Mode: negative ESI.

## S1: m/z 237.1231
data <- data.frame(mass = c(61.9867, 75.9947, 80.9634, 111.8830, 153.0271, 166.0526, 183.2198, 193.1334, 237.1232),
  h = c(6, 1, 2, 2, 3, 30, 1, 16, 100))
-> Best ion formula, uncertain: C12H17N2O3-. This scan alone may not settle the call. Eluted at 360 s. Energy setting: 35.

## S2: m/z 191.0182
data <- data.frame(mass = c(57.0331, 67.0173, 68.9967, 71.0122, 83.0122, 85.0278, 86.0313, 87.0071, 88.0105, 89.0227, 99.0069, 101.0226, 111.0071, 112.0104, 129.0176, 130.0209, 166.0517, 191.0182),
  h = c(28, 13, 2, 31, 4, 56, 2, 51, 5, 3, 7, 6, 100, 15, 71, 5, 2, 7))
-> Composition C6H7O7-; not identified further. This scan alone may not settle the call. Much of the strong signal is not assigned to this ion. Eluted at 370 s. Energy setting: 35.

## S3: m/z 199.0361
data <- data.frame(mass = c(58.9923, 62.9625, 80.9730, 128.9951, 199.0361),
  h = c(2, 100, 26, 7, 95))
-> Best ion formula, uncertain: C5H12O6P-. Much of the strong signal is not assigned to this ion. Eluted at 357 s. Energy setting: 35.

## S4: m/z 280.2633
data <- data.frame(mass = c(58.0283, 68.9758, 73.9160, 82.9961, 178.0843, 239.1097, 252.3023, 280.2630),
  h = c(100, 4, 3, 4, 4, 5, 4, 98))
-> Best ion formula, uncertain: C18H34NO-. Much of the strong signal is not assigned to this ion. Eluted at 351 s. Energy setting: 35.

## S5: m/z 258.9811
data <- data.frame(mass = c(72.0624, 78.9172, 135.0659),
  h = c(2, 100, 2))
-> Reads as inorganic or metal-containing ion. Estimated probability 0.80. Eluted at 409 s. Energy setting: 35.

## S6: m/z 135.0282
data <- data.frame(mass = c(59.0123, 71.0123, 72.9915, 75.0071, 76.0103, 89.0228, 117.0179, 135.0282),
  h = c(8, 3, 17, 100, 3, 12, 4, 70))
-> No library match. No formula scored well. Precursor loses CH2O2 to 89.0228, C2H4O2 to 75.0071. Eluted at 392 s. Energy setting: 35.

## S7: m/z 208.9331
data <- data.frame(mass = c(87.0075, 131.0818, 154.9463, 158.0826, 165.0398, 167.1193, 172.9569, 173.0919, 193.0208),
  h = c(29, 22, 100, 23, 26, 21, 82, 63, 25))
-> Best ion formula, uncertain: C7H4Cl3O-. Much of the strong signal is not assigned to this ion. Eluted at 396 s. Energy setting: 35.

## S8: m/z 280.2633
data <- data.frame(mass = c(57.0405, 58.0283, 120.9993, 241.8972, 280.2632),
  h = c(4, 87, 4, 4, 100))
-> Best ion formula, uncertain: C18H34NO-. Eluted at 383 s. Energy setting: 35.

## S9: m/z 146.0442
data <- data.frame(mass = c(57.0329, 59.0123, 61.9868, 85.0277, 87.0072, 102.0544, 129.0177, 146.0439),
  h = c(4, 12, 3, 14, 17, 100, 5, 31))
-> Composition C5H8NO4-; not identified further. This scan alone may not settle the call. Eluted at 376 s. Energy setting: 35.

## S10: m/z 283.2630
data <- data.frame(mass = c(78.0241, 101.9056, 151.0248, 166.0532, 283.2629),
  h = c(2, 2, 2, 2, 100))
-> Composition C18H35O2-; not identified further. Eluted at 389 s. Energy setting: 35.

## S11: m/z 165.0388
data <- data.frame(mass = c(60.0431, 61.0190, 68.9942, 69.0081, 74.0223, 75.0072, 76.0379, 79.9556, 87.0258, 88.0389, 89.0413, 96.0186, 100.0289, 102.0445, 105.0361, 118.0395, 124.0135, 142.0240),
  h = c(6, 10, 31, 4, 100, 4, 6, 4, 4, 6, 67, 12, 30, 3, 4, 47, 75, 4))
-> Composition C5H9O6-; not identified further. This scan alone may not settle the call. Much of the strong signal is not assigned to this ion. Eluted at 430 s. Energy setting: 35.

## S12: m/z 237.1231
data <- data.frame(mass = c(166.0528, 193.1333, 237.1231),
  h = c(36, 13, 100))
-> Best ion formula, uncertain: C12H17N2O3-. This scan alone may not settle the call. Eluted at 389 s. Energy setting: 35.

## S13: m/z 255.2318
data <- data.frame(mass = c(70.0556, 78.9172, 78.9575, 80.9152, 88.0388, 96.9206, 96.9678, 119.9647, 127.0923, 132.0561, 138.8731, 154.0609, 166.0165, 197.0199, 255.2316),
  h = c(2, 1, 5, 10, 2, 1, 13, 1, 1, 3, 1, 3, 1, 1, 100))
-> Composition C16H31O2-; not identified further. Eluted at 421 s. Energy setting: 35.

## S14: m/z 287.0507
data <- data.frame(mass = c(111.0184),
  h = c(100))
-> Best ion formula, uncertain: C10H11N2O8-. Eluted at 376 s. Energy setting: 35.

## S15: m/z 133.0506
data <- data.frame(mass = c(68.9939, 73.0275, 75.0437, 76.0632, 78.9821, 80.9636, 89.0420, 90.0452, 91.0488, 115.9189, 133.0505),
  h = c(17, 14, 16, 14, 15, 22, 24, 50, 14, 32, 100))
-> Composition C5H9O4-; not identified further. This scan alone may not settle the call. Much of the strong signal is not assigned to this ion. Eluted at 357 s. Energy setting: 35.

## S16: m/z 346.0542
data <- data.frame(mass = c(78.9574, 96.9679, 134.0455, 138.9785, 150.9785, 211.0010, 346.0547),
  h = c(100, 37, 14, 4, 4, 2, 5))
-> Best ion formula, uncertain: C10H13N5O7P-. This scan alone may not settle the call. Much of the strong signal is not assigned to this ion. Eluted at 437 s. Energy setting: 35.

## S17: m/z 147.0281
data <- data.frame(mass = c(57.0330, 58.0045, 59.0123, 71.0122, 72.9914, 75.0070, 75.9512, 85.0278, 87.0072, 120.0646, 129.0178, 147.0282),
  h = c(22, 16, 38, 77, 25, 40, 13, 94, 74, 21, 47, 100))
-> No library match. No formula scored well. Precursor loses H2O to 129.0178, C2H4O2 to 87.0072. Eluted at 341 s. Energy setting: 35.

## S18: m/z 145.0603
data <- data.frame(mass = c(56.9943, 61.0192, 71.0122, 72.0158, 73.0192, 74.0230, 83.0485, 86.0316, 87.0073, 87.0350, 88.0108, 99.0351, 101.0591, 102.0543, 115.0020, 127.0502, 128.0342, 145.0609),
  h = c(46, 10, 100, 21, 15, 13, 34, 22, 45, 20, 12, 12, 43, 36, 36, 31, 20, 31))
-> Best ion formula, uncertain: C5H9N2O3-. This scan alone may not settle the call. Much of the strong signal is not assigned to this ion. The spectrum may be mixed. Eluted at 430 s. Energy setting: 35.

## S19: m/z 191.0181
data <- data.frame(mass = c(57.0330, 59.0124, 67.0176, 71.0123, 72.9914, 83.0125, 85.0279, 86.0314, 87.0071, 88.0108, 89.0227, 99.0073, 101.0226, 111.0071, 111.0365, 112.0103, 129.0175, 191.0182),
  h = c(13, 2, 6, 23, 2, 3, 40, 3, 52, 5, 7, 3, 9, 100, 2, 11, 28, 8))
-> Composition C6H7O7-; not identified further. This scan alone may not settle the call. Much of the strong signal is not assigned to this ion. Eluted at 399 s. Energy setting: 35.

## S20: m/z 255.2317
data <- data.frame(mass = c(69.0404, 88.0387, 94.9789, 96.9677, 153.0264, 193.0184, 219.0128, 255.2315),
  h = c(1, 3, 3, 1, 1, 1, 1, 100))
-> C16H31O2-; most likely C16H32O2 as [M-H]-. No structure assigned. Eluted at 376 s. Energy setting: 35.

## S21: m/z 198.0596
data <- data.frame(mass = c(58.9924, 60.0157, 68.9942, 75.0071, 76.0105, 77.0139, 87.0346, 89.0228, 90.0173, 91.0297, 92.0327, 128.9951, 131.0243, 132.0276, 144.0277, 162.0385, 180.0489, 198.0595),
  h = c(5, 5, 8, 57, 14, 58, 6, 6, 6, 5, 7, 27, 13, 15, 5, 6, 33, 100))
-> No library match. No formula scored well. Precursor loses H2O to 180.0489. Eluted at 427 s. Energy setting: 35.

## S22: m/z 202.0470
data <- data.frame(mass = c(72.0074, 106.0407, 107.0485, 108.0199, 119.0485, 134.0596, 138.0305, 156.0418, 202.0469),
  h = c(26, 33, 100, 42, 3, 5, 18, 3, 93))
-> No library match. Tentative formulas, best first: C6H8N3O5- (score 0.37, explains 80%). Small ions: 138.0305 C5H4N3O2-, 108.0199 C4H2N3O-. Eluted at 363 s. Energy setting: 35.

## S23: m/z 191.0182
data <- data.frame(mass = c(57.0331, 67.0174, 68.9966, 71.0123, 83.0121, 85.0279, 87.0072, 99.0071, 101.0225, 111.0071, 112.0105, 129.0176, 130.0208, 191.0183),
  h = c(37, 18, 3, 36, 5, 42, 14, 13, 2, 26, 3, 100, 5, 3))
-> Composition C6H7O7-; not identified further. Much of the strong signal is not assigned to this ion. Eluted at 344 s. Energy setting: 35.

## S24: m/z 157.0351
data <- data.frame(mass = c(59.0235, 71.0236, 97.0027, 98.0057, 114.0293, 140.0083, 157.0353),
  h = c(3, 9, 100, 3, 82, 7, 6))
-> Best ion formula, uncertain: C4H5N4O3-. The call may need more than this one scan. Much of the strong signal is not assigned to this ion. Eluted at 418 s. Energy setting: 35.

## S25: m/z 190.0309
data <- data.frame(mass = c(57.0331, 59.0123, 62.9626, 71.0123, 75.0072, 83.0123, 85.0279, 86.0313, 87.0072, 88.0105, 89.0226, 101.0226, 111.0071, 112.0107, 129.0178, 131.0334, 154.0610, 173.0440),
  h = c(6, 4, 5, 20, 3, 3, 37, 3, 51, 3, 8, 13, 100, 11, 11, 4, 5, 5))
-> Reads as multiply charged ion. Another ion of the same compound would help confirm this. Estimated probability 0.90. Eluted at 436 s. Energy setting: 35.

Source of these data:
Source: Mus musculus
Mass spectrometer: Thermo Q Exactive Orbitrap
Run details: health: normal pregnancy (euglycemic); material: maternal serum; time: embryonic day 12; genotype: wild type dam; treatment: 13C-glucose infusion of dam for 3 hours
Title: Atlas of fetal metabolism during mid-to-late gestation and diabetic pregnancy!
